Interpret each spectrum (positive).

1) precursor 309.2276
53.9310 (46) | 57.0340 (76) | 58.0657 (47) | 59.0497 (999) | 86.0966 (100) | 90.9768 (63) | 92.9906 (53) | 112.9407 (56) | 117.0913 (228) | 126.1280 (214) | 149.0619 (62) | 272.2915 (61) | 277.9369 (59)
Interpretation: By mass alone: 126.1280 C8H16N+, 117.0913 C6H13O2+, 86.0966 C5H12N+, 59.0497 C3H7O+, 57.0340 C3H5O+. Observed at 187 s.

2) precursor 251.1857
57.0340 (56) = C3H5O+ | 58.0656 (43) | 59.0497 (999) = C3H7O+ | 80.9481 (82) | 117.0912 (158) = C6H13O2+ | 191.1045 (180) | 211.1307 (65)
Interpretation: [M+H]+ of C12H26O5; best candidate, uncertain: Tetrapropylene glycol, CC(O)COC(C)COC(C)COC(C)CO. Class: Organooxygen compounds. Observed at 167 s.
Structure candidates for C12H26O5 [M+H]+, most likely first: Tetrapropylene glycol, CC(O)COC(C)COC(C)COC(C)CO 51%; CC(O)COC(C)COCC(C)OCC(C)O 5%; 1-[2-[2-(2-hydroxypropoxy)propoxy]propoxy]propan-2-ol, CC(O)COCC(C)OCC(C)OCC(C)O 5%; CC(O)COCC(C)OC(C)COCC(C)O 5%; none of these 34%

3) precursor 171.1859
72.0811 (88) = C4H10N+ | 86.0966 (54) = C5H12N+ | 88.9527 (100) | 100.1122 (999) = C6H14N+ | 101.1156 (68) | 113.1075 (82) = C6H13N2+ | 128.1436 (46) = C8H18N+ | 130.9666 (40) | 142.1468 (357) | 171.1857 (89) = C10H23N2+ (precursor)
Interpretation: C10H23N2+; most likely C10H22N2 as [M+H]+. No structure assigned. Observed at 184 s.
Structure candidates for C10H22N2 [M+H]+, most likely first: N,N,N',N'-tetraethylethene-1,2-diamine, CCN(C=CN(CC)CC)CC 17%; none of these 83%

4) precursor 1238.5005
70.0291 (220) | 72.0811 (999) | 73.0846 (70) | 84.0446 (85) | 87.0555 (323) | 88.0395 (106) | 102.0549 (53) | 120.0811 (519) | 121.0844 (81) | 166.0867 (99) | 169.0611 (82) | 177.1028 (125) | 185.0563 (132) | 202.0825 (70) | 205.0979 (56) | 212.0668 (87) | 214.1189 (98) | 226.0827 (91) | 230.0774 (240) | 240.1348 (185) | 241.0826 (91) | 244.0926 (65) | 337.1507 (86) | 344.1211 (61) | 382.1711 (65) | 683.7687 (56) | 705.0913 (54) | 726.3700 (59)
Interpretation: By mass alone: 169.0611 C7H9N2O3+, 120.0811 C8H10N+, 102.0549 C4H8NO2+, 88.0395 C3H6NO2+, 87.0555 C3H7N2O+, 84.0446 C4H6NO+, 72.0811 C4H10N+, 70.0291 C3H4NO+. Possible markers: 120.0811 (phenylalanine immonium). Observed at 189 s.

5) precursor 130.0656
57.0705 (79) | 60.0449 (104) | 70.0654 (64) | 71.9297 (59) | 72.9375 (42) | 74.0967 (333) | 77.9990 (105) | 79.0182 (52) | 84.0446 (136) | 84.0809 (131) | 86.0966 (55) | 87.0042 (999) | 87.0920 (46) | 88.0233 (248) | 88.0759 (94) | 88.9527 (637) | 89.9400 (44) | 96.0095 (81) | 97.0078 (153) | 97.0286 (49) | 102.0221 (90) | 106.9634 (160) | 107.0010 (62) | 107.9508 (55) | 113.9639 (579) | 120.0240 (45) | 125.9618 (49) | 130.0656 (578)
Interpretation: Composition C9H8N+; not identified further. May be an in-source fragment. Much of the strong signal is not assigned to this ion. Observed at 187 s.

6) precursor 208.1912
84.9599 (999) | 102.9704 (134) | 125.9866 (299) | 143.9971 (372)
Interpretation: Best ion formula, uncertain: C10H26NO3+. The call may need more than this one scan. Much of the strong signal is not assigned to this ion. Observed at 171 s.

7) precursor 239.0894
58.0657 (137) | 60.0813 (103) | 61.0111 (212) | 67.0547 (141) = C5H7+ | 71.0496 (93) = C4H7O+ | 84.9600 (134) | 85.0650 (775) = C5H9O+ | 87.0446 (85) = C4H7O2+ | 91.8902 (68) | 91.8925 (84) | 95.0493 (127) = C6H7O+ | 100.1121 (79) | 109.0055 (71) | 109.0651 (101) = C7H9O+ | 115.0581 (107) | 127.0757 (923) = C7H11O2+ | 137.0602 (153) = C8H9O2+ | 143.0527 (132) | 175.0791 (131) | 181.0499 (171) | 188.0933 (89) | 193.0872 (69) | 193.8880 (77) | 197.9544 (68) | 207.0508 (180) | 216.9509 (178) | 234.9623 (101) | 239.0893 (999) = C10H16NaO5+ (precursor)
Interpretation: [M+Na]+ of C10H16O5; best candidate, uncertain: Lactone G (AA-DEG), O=C1CCCCC(=O)OCCOCCO1. This ion alone may not settle the call. Observed at 164 s.

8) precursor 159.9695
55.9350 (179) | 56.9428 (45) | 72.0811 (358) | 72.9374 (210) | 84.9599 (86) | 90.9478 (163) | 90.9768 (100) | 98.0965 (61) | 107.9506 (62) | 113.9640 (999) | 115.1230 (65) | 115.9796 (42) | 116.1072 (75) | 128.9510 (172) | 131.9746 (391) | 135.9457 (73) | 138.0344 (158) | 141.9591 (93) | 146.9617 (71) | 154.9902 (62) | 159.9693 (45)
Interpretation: Likely inorganic or metal-containing ion. Observed at 172 s.

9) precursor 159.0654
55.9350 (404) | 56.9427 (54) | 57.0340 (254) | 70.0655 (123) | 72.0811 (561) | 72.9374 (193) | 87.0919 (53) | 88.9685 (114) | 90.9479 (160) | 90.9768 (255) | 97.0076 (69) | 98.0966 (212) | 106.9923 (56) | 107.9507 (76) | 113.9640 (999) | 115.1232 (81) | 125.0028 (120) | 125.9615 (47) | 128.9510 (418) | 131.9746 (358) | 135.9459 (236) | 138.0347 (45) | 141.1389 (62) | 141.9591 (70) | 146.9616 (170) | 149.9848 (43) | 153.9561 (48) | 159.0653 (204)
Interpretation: By mass alone: 57.0340 C3H5O+. Observed at 175 s.

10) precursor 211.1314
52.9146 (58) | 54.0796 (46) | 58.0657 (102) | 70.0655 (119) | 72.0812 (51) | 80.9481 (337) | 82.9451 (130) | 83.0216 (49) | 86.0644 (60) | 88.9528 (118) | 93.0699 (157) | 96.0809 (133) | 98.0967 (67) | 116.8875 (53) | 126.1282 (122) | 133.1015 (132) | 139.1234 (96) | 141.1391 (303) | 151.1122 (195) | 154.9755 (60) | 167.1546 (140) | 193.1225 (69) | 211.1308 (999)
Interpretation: By mass alone: 151.1122 C10H15O+, 141.1391 C8H17N2+, 139.1234 C8H15N2+, 133.1015 C10H13+, 93.0699 C7H9+, 72.0812 C4H10N+, 58.0657 C3H8N+. Observed at 166 s.

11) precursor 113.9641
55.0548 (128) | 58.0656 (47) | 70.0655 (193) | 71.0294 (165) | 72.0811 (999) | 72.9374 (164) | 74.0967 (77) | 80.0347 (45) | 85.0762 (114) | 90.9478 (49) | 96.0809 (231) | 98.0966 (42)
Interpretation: Unknown. Observed at 165 s.

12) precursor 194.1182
58.0656 (138) = C3H8N+ | 80.9480 (20) | 83.9299 (28) | 89.0599 (58) | 93.0700 (22) = C7H9+ | 103.9562 (27) | 107.0493 (24) = C7H7O+ | 109.9589 (41) | 113.9640 (31) | 126.9723 (24) | 130.0172 (124) | 131.9220 (23) | 135.0444 (509) = C8H7O2+ | 135.1171 (46) = C10H15+ | 136.0481 (34) | 149.9619 (26) | 154.9673 (24) | 170.9734 (26) | 172.9778 (75) | 194.1181 (999) = C11H16NO2+ (precursor)
Interpretation: Best ion formula, uncertain: C11H16NO2+. Observed at 177 s.
Structure candidates, most likely first: (3-carboxyphenyl)methyl-trimethylazanium, C[N+](C)(C)Cc1cccc(C(=O)O)c1 as [M]+ 34%; (4-carboxyphenyl)methyl-trimethylazanium, C[N+](C)(C)Cc1ccc(C(=O)O)cc1 as [M]+ 12%; 1,3-Benzodioxolylbutanamine, CCC(N)Cc1ccc2c(c1)OCO2 as [M+H]+ 5%; none of these 49%

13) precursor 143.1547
72.0811 (148) = C4H10N+ | 84.9599 (999) | 85.0762 (80) = C4H9N2+ | 100.1122 (593) = C6H14N+ | 102.9704 (147) | 114.1154 (766) | 115.1189 (56) | 120.0239 (58) | 120.9811 (49) | 121.9664 (45) | 143.1546 (113) = C8H19N2+ (precursor)
Interpretation: C8H19N2+; most likely C8H18N2 as [M+H]+. No structure assigned. Observed at 168 s.

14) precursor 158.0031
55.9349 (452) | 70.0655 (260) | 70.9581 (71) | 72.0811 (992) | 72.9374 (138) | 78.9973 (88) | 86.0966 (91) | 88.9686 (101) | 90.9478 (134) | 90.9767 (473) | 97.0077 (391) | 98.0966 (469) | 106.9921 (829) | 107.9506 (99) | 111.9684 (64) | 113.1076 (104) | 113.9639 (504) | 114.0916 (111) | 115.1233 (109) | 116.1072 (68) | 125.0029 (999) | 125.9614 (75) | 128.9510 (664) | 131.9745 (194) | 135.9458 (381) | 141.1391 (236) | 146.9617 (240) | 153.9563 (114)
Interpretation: No confident match or formula. Observed at 180 s.

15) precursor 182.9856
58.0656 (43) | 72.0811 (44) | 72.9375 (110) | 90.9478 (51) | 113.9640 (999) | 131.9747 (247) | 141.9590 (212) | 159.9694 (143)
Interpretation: Likely inorganic or metal-containing ion. Observed at 165 s.

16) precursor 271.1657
55.0548 (95) = C4H7+ | 65.0664 (61) | 80.9482 (84) | 83.0606 (155) = C4H7N2+ | 84.0446 (333) = C4H6NO+ | 84.9598 (104) | 86.0964 (85) = C5H12N+ | 90.9767 (436) | 91.8921 (165) | 97.1014 (142) = C7H13+ | 101.0712 (118) = C4H9N2O+ | 112.0467 (60) | 125.0964 (245) = C8H13O+ | 126.1281 (140) = C8H16N+ | 129.0662 (253) = C5H9N2O2+ | 130.0502 (999) = C5H8NO3+ | 133.0653 (84) = C9H9O+ | 135.0030 (110) | 138.9075 (65) | 142.1232 (110) = C8H16NO+ | 147.0767 (303) = C5H11N2O3+ | 174.9007 (74) | 183.0809 (268) | 192.9112 (152) | 194.9294 (81) | 216.0999 (63) | 248.9007 (181) | 271.1659 (110) = C13H23N2O4+ (precursor)
Interpretation: Likely the lipid FA 8:1 amide of glutamine (C13H22N2O4, [M+H]+). Observed at 181 s.

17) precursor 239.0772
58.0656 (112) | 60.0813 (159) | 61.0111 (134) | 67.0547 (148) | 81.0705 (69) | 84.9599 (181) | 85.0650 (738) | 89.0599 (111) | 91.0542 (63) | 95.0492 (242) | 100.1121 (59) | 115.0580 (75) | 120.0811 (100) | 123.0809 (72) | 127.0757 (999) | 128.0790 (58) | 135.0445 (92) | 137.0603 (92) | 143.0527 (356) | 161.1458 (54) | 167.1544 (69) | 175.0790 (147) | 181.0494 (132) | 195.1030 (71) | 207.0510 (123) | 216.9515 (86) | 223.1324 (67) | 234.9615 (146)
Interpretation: Losses from the precursor: CH4O to 207.0510. By mass alone: 100.1121 C6H14N+, 95.0492 C6H7O+, 91.0542 C7H7+, 89.0599 C4H9O2+, 60.0813 C3H10N+, 58.0656 C3H8N+. Observed at 169 s.

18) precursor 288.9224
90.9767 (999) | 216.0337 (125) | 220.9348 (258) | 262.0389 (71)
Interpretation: Likely inorganic or metal-containing ion. A better scan would help confirm this. Observed at 168 s.

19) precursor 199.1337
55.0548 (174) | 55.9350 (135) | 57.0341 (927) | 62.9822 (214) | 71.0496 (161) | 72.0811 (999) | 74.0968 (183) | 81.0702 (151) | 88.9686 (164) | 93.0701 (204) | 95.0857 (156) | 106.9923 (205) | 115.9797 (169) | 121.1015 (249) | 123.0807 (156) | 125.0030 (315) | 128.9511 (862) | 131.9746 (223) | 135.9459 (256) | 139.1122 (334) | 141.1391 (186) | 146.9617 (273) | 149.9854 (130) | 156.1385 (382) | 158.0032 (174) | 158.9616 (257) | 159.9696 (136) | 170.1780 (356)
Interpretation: Best ion formula, uncertain: C11H19O3+. A better scan would help confirm this. Much of the strong signal is not assigned to this ion. Observed at 190 s.

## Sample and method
Species: Homo sapiens
MS platform: Q Exactive
Material: serum
Data set: U19 T1000 Serum Untargeted Metabolomics
